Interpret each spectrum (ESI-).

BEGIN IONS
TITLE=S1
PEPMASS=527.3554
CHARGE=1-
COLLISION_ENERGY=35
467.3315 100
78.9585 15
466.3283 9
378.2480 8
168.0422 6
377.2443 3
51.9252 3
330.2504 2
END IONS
Composition C25H53NO8P-; not identified further. The selected precursor is its M+1 isotope peak. RT 11.5 min.

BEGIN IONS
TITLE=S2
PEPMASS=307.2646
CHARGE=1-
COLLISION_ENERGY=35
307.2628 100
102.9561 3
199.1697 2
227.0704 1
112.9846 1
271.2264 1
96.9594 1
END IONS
Ion formula probably C20H35O2-. RT 11.6 min.

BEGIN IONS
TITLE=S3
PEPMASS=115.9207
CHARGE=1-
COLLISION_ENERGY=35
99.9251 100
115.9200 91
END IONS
Likely inorganic or metal-containing ion. This scan alone may not settle the call. RT 11.3 min.

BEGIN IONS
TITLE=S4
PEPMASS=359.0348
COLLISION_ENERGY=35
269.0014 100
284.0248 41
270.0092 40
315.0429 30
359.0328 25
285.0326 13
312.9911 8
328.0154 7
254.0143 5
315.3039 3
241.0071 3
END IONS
Formula candidates: C16H11N2O6S- (score 0.83, explains 81%). Top candidate: [M-H]- of C16H12N2O6S. Under C16H11N2O6S-: assigned ions: 315.0429 C15H11N2O4S-, 285.0326 C14H9N2O3S-. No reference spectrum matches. The spectrum may be mixed. RT 11.5 min.

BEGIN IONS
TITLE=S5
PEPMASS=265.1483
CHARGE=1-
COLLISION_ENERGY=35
96.9595 100 HO4S-
265.1461 91 precursor
78.9585 43
112.9848 3
79.9566 3
181.0622 2
END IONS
[M-H]- of C12H26O4S; probably Dodecyl sulfate, CCCCCCCCCCCCOS(=O)(=O)O or a near isomer. Likely class: Organic sulfuric acids and derivatives. RT 11.6 min.
Structure candidates for C12H26O4S [M-H]-, most likely first: Dodecyl sulfate, CCCCCCCCCCCCOS(=O)(=O)O, p=0.87; not listed, p=0.13

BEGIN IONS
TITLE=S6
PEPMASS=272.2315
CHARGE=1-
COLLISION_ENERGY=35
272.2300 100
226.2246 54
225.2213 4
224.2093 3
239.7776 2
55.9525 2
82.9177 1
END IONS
Composition C16H31O3-; not identified further. The selected precursor is its M+1 isotope peak. RT 11.6 min.

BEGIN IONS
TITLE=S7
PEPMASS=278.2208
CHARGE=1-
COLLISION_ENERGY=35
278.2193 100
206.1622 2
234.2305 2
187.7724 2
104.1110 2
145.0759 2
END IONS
Ion formula probably C18H29O2-. The selected precursor is its M+1 isotope peak. RT 11.5 min.

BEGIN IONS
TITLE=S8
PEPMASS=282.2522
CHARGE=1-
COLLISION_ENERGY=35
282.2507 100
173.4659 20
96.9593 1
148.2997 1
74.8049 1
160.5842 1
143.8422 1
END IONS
Ion formula probably C18H33O2-. The selected precursor is its M+1 isotope peak. RT 11.3 min.

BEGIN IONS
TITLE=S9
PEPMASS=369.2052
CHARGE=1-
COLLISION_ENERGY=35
301.2158 100 C20H29O2- (CHNaO2 lost)
369.2028 36 precursor
257.2262 27 C19H29-
100.9329 10
203.1793 5 C15H23-
96.9594 4
311.1669 2
END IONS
Tentatively the lipid FA 20:5 (C20H30O2, [M-H+HCOONa]-). This ion alone may not settle the call. RT 11.5 min.

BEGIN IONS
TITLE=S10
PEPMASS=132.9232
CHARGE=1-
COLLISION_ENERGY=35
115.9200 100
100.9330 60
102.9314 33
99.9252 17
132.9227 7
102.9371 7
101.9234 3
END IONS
Likely inorganic or metal-containing ion. RT 11.6 min.

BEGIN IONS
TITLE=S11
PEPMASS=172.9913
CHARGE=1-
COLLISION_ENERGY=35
93.0340 100 C6H5O- (SO3 lost)
172.9904 27 precursor
79.9568 9
END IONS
Tentatively Phenylsulfate, O=S(=O)(O)Oc1ccccc1 or a related isomer (C6H6O4S, [M-H]-). Likely class: Organic sulfuric acids and derivatives. RT 11.4 min.
Structure candidates for C6H6O4S [M-H]-, most likely first: Phenylsulfate, O=S(=O)(O)Oc1ccccc1, p=0.45; not listed, p=0.55

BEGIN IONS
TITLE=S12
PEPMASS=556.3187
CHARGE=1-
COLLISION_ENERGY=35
281.2473 100 C18H33O2-
506.3228 67
224.0682 8
496.3289 3
78.9585 2
END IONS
Tentatively the lipid LPC 18:1 (C26H52NO7P, [M+Cl]-). RT 11.3 min.

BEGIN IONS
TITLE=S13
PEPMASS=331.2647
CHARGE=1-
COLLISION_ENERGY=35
331.2627 100 precursor
287.2731 5 C21H35- (CO2 lost)
233.2262 1 C17H29- (C5H6O2 lost)
313.2523 1 C22H33O- (H2O lost)
329.2476 1
END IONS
Tentatively the lipid FA 22:4 (C22H36O2, [M-H]-). RT 11.2 min.

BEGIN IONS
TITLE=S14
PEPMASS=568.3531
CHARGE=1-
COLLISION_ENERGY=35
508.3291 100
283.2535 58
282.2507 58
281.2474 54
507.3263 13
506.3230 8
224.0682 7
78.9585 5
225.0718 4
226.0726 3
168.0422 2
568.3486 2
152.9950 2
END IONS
Ion formula probably C27H53NO9P-. The selected precursor is its M+2 isotope peak. RT 11.2 min.

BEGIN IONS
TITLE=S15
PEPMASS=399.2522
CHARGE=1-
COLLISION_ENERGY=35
331.2627 100 C22H35O2- (CHNaO2 lost)
399.2499 37 precursor
287.2730 4
END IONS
Tentatively the lipid FA 22:4 (C22H36O2, [M-H+HCOONa]-). This ion alone may not settle the call. RT 11.3 min.

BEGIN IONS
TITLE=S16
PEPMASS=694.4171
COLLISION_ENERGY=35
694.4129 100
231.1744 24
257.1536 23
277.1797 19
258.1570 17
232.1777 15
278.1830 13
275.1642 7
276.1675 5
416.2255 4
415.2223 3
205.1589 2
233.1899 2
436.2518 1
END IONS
Ion C40H57N2O8-, likely [M-H]- of C40H58N2O8; structure open. Likely class: Carboxylic acids and derivatives. The selected precursor is its M+1 isotope peak. RT 11.2 min.

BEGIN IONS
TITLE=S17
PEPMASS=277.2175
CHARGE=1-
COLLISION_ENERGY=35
277.2159 100 precursor
205.1588 2 C14H21O- (C4H8O lost)
233.2265 2 C17H29- (CO2 lost)
259.2053 2 C18H27O- (H2O lost)
146.0813 1
275.2004 1
83.0494 1 C5H7O-
100.9329 1
79.9567 1
205.1947 1 C15H25- (C3H4O2 lost)
219.1747 1 C15H23O- (C3H6O lost)
END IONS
Ion C18H29O2-, likely [M-H]- of C18H30O2; structure open. RT 11.5 min.

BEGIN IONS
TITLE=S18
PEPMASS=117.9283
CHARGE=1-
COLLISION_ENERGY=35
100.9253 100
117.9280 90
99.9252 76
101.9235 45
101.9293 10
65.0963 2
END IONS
Likely inorganic or metal-containing ion. This scan alone may not settle the call. RT 11.5 min.

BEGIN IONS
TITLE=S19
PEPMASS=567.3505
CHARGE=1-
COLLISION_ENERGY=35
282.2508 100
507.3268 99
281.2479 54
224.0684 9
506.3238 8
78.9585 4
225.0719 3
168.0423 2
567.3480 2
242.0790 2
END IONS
Composition C27H53NO9P-; not identified further. The selected precursor is its M+1 isotope peak. RT 11.2 min.

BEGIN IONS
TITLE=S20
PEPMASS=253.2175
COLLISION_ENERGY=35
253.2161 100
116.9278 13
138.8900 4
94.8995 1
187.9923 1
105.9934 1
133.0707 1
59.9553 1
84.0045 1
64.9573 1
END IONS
Ion formula probably C16H29O2-. RT 11.7 min.

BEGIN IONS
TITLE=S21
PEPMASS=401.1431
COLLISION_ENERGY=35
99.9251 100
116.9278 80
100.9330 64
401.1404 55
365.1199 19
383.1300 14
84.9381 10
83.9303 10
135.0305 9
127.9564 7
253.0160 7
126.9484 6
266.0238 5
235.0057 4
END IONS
Neutral losses: H2O to 383.1300, 2 H2O to 365.1199. No confident formula. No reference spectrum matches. RT 11.5 min.

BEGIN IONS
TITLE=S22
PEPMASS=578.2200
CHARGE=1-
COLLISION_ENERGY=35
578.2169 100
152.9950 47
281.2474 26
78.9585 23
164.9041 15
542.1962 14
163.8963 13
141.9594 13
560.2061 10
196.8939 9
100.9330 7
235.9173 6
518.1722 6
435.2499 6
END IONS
Neutral losses: H2O to 560.2061, 2 H2O to 542.1962. No confident formula. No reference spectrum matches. RT 11.3 min.

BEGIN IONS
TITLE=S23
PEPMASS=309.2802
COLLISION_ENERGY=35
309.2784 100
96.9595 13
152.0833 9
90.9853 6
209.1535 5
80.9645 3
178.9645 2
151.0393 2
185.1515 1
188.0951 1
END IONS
Ion formula probably C20H37O2-. RT 11.4 min.

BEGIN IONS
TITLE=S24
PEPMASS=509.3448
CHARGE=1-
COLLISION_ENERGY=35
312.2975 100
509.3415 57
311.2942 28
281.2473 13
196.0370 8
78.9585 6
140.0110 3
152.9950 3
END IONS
Composition C25H51NO7P-; not identified further. The selected precursor is its M+1 isotope peak. RT 11.5 min.

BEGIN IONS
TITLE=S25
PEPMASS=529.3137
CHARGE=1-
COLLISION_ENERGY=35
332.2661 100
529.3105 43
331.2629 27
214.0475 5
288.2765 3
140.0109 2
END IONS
Ion formula probably C27H47NO7P-. The selected precursor is its M+1 isotope peak. RT 11.2 min.

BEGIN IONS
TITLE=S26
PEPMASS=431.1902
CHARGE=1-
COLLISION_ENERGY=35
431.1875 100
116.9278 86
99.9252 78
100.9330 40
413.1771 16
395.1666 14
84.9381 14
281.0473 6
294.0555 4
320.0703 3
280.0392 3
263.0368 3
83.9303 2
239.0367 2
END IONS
Neutral losses: H2O to 413.1771, 2 H2O to 395.1666. No confident formula. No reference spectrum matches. RT 11.3 min.

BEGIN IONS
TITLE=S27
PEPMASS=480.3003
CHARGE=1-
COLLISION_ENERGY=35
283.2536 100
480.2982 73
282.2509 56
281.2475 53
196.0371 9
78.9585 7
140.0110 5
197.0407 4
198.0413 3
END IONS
Tentatively the lipid LPE 18:1 (C23H46NO7P, [M-H]-). The selected precursor is its M+2 isotope peak. RT 11.3 min.

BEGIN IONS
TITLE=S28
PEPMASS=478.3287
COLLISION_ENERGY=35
281.2476 100 C18H33O2-
478.3279 15 precursor
196.0371 12 C5H11NO5P-
78.9585 8 O3P-
140.0111 6 C2H7NO4P-
281.2827 4
END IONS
Likely the lipid LPE O-19:1 (C24H50NO6P, [M-H]-). The spectrum may be mixed. RT 11.4 min.

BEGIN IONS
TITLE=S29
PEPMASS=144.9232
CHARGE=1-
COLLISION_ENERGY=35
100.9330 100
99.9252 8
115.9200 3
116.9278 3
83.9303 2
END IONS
Likely inorganic or metal-containing ion. RT 11.5 min.

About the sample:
Organism: Homo sapiens
MS platform: Thermo Fusion Tribrid Orbitrap
Study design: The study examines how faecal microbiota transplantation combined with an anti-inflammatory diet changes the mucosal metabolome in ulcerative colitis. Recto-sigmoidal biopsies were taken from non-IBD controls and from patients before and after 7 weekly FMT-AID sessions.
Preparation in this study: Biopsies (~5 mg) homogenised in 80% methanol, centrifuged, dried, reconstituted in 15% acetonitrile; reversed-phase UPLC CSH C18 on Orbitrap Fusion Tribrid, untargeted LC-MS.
Clinical group: non-IBD control
Material: colon biopsy
Treatment: none (non-IBD control)
Sample: sample source: Biopsy
Study: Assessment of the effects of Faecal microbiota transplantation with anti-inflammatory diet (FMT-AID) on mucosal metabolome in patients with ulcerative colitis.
